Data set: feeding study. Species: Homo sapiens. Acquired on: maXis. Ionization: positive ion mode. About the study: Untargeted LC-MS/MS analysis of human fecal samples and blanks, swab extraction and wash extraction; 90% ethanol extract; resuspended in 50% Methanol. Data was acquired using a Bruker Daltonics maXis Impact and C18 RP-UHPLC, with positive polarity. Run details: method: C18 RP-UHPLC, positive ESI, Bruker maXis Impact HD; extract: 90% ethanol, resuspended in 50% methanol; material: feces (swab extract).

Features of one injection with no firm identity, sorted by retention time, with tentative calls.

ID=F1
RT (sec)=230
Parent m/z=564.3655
133.0877 <100> C6H13O3+ (piece *CCOCCOCCO)
89.0611 <61> C4H9O2+ (piece *CCOCCO)
177.1142 <37> C8H17O4+ (piece *CCOCCOCCOCCO)
547.3367 <13> C24H51O13+ (NH3 lost)
221.1403 <8> C10H21O5+ (piece *CCOCCOCCOCCOCCO)
103.0397 <7> C4H7O3+
134.0910 <6>
87.0461 <6>
548.3433 <6>
175.0982 <5> C8H15O4+
178.1167 <4>
131.0717 <4>
265.1651 <4>
267.1608 <3>
90.0646 <3>
309.1933 <3>
503.3093 <2>
239.1523 <2>
-> [M+NH4]+ of C24H50O13, probably dodecaethylene glycol, OCCOCCOCCOCCOCCOCCOCCOCCOCCOCCOCCOCCO. This scan alone may not settle the call.
Ranked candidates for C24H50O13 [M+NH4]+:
  dodecaethylene glycol, OCCOCCOCCOCCOCCOCCOCCOCCOCCOCCOCCOCCO, p=0.75
  none of these, p=0.25

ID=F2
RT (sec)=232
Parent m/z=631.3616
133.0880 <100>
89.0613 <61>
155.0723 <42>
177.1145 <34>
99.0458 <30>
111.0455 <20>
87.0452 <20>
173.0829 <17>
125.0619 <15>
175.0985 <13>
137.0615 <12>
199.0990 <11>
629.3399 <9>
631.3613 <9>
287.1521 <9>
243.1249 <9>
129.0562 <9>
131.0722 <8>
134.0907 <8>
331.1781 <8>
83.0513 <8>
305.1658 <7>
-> Likely formula C28H54O15 ([M+H]+, ion C28H55O15+). Some main peaks are unassigned, so the spectrum may be mixed.

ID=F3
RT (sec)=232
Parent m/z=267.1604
267.1592 <100> C15H23O4+ (precursor)
249.1511 <10> C15H21O3+ (H2O lost)
123.0812 <7> C8H11O+
211.0989 <3> C11H15O4+ (C4H8 lost)
109.0658 <3> C7H9O+
209.0851 <2>
265.1414 <2>
136.0790 <2>
209.1096 <2>
211.0648 <2>
137.0971 <2> C9H13O+
121.1028 <1> C9H13+
145.1021 <1> C11H13+
100.9880 <1> C3HO4+
169.0885 <1>
191.0706 <1>
106.0714 <1>
139.0101 <1>
161.1001 <1>
159.1181 <1> C12H15+
-> Tentative composition C15H23O4+.
Ranked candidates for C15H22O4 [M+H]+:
  Sambucinol, CC1=CC23OC4C(O)CC(C)(C4(CO)O2)C3(C)CC1, p=0.10
  Trichodermarin A, CC1=CC23OC4CC(O)C(C)(C4(CO)O2)C3(C)CC1, p=0.05
  none of these, p=0.85

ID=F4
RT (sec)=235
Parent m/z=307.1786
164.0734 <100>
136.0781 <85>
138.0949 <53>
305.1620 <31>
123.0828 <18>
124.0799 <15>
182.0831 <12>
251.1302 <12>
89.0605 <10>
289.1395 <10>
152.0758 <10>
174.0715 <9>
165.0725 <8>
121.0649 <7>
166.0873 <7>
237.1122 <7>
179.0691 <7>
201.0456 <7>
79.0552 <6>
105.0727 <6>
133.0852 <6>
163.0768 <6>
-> Small ions: 89.0605 C4H9O2+, 79.0552 C6H7+.

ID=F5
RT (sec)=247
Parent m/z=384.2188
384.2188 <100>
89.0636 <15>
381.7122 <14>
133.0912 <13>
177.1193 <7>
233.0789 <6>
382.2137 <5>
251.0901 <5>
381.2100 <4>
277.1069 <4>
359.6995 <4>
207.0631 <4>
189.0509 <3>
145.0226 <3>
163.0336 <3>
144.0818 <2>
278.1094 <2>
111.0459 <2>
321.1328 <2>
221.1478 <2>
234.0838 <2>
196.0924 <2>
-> Small ions: 144.0818 C10H10N+, 111.0459 C6H7O2+.

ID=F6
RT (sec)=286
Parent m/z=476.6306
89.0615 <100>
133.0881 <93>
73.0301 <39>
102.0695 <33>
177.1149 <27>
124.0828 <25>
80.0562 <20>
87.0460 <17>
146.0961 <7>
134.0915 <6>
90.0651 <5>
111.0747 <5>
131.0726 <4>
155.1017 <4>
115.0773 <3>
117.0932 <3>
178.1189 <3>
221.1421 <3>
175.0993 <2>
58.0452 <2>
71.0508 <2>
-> Small ions: 89.0615 C4H9O2+, 73.0301 C3H5O2+. Commonly read as 89.0615 (polyethylene glycol unit), though other structures fit.

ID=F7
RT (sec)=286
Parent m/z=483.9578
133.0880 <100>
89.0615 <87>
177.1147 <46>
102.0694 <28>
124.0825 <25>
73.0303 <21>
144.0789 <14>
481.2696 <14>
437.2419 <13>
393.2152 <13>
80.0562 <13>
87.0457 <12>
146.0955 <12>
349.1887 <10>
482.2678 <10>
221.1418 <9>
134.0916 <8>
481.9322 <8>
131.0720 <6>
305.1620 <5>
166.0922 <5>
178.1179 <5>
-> Small ions: 89.0615 C4H9O2+, 87.0457 C4H7O2+. Commonly read as 89.0615 (polyethylene glycol unit), though other structures fit.

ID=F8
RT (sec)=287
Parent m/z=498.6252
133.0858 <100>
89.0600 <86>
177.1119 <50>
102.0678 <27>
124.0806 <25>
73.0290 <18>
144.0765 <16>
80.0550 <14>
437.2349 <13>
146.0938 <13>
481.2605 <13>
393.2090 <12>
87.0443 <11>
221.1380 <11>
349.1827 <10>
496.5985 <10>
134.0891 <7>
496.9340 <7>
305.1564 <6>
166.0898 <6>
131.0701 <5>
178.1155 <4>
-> Small ions: 89.0600 C4H9O2+, 87.0443 C4H7O2+, 73.0290 C3H5O2+. Commonly read as 89.0600 (polyethylene glycol unit), though other structures fit.

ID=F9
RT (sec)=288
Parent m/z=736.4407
133.0858 <100> C6H13O3+
89.0600 <54> C4H9O2+
177.1118 <46> C8H17O4+
124.0806 <21>
102.0677 <17>
155.0988 <14>
146.0936 <11>
87.0444 <10> C4H7O2+
733.4037 <9>
221.1379 <9> C10H21O5+
134.0897 <7>
733.9065 <7>
131.0702 <6> C6H11O3+
80.0546 <6>
144.0767 <6>
175.0959 <6> C8H15O4+
73.0289 <5> C3H5O2+
117.0909 <5> C6H13O2+
199.1249 <5>
166.0898 <4>
168.1065 <4>
178.1152 <4>
-> Tentative composition C32H66NO17+. This spectrum alone may not be enough to confirm it.

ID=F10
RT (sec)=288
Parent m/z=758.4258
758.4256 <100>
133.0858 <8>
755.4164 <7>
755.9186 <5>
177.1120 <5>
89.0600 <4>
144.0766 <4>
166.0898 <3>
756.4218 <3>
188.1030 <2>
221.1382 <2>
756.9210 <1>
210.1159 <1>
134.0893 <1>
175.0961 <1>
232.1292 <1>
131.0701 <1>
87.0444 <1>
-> Small ions: 89.0600 C4H9O2+, 87.0444 C4H7O2+. Commonly read as 89.0600 (polyethylene glycol unit), though other structures fit.

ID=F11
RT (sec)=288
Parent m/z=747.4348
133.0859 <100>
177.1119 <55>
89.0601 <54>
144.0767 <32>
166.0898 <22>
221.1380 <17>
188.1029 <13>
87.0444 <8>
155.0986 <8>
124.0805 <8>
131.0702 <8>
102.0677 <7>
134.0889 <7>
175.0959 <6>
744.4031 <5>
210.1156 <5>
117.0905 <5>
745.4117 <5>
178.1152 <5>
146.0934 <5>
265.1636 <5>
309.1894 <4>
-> Small ions: 89.0601 C4H9O2+, 87.0444 C4H7O2+. Commonly read as 89.0601 (polyethylene glycol unit), though other structures fit.

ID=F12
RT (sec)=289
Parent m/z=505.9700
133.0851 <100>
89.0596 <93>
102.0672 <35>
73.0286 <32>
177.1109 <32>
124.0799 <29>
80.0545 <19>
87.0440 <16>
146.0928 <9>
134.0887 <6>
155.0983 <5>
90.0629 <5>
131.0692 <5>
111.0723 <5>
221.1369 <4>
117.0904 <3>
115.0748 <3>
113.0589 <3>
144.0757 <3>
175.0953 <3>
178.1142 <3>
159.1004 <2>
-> Small ions: 89.0596 C4H9O2+, 87.0440 C4H7O2+, 73.0286 C3H5O2+. Commonly read as 89.0596 (polyethylene glycol unit), though other structures fit.

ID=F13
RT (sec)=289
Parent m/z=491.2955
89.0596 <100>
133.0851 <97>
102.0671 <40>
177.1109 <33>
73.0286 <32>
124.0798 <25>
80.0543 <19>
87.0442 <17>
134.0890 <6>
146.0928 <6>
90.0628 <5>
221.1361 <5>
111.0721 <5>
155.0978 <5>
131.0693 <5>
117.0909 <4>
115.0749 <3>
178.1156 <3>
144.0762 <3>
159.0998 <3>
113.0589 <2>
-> Small ions: 89.0596 C4H9O2+, 87.0442 C4H7O2+, 73.0286 C3H5O2+. Commonly read as 89.0596 (polyethylene glycol unit), though other structures fit.

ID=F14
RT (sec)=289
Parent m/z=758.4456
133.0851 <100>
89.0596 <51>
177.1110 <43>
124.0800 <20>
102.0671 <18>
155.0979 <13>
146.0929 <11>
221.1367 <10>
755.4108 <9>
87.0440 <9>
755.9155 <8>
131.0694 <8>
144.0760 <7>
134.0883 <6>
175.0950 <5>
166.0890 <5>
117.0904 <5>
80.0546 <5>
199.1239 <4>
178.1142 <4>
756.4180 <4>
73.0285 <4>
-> Small ions: 89.0596 C4H9O2+, 87.0440 C4H7O2+. Commonly read as 89.0596 (polyethylene glycol unit), though other structures fit.

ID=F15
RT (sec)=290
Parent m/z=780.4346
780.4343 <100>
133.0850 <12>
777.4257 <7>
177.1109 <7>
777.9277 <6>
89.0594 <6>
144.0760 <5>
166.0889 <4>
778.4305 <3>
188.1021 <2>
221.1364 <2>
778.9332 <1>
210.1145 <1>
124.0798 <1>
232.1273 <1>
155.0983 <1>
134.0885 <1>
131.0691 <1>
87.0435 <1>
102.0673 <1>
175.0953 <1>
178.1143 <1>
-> Small ions: 89.0594 C4H9O2+, 87.0435 C4H7O2+. Commonly read as 89.0594 (polyethylene glycol unit), though other structures fit.

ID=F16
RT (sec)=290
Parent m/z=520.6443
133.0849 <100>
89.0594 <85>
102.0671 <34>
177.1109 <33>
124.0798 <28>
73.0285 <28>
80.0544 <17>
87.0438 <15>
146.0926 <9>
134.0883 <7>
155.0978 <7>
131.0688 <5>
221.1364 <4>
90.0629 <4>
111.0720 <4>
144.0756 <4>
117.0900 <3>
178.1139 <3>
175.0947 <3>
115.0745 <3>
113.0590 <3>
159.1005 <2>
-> Small ions: 89.0594 C4H9O2+, 87.0438 C4H7O2+, 73.0285 C3H5O2+. Commonly read as 89.0594 (polyethylene glycol unit), though other structures fit.

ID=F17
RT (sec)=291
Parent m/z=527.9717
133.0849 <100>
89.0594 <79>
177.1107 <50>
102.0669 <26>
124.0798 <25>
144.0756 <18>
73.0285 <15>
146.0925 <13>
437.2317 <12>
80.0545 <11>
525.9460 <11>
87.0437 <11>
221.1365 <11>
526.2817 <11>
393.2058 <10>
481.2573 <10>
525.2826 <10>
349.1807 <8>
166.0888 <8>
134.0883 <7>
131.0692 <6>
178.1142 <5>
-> Small ions: 144.0756 C5H10N3O2+, 89.0594 C4H9O2+, 87.0437 C4H7O2+, 73.0285 C3H5O2+. Commonly read as 89.0594 (polyethylene glycol unit), though other structures fit.

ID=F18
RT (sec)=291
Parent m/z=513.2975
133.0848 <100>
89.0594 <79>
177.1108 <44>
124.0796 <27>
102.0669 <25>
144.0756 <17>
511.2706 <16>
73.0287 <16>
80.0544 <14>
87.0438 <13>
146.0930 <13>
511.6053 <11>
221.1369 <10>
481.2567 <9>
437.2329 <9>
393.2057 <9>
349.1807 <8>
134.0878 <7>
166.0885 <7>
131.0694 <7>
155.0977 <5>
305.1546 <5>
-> Small ions: 144.0756 C5H10N3O2+, 89.0594 C4H9O2+, 87.0438 C4H7O2+, 73.0287 C3H5O2+. Commonly read as 89.0594 (polyethylene glycol unit), though other structures fit.

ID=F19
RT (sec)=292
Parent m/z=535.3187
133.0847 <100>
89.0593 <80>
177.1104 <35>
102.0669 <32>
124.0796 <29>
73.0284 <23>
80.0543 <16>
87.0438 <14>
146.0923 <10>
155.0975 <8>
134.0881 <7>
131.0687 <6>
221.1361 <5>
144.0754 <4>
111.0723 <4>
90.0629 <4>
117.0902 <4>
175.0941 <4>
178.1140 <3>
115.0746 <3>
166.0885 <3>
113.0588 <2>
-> Small ions: 89.0593 C4H9O2+, 87.0438 C4H7O2+, 73.0284 C3H5O2+. Commonly read as 89.0593 (polyethylene glycol unit), though other structures fit.

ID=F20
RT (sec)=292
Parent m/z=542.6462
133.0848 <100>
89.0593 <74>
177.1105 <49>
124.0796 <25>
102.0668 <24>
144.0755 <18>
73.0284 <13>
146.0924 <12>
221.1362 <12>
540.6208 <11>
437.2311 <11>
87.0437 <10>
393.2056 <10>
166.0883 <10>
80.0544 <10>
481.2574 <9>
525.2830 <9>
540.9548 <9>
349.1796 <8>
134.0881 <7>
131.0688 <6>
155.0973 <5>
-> Small ions: 144.0755 C5H10N3O2+, 89.0593 C4H9O2+, 87.0437 C4H7O2+, 73.0284 C3H5O2+. Commonly read as 89.0593 (polyethylene glycol unit), though other structures fit.

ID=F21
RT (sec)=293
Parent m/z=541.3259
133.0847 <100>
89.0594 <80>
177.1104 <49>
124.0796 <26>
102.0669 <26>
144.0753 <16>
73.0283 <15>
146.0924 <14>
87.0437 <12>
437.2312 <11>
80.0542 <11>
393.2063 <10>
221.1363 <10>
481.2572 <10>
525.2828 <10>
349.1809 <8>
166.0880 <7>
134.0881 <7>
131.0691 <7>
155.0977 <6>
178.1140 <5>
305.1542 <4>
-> Small ions: 144.0753 C5H10N3O2+, 89.0594 C4H9O2+, 87.0437 C4H7O2+, 73.0283 C3H5O2+. Commonly read as 89.0594 (polyethylene glycol unit), though other structures fit.

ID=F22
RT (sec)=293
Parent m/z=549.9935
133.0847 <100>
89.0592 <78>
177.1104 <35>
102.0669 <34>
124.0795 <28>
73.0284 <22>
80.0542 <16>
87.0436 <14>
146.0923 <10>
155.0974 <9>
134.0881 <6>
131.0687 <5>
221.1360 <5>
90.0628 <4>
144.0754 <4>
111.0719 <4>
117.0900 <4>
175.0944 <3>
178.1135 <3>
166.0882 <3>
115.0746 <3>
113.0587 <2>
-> Small ions: 89.0592 C4H9O2+, 87.0436 C4H7O2+, 73.0284 C3H5O2+. Commonly read as 89.0592 (polyethylene glycol unit), though other structures fit.
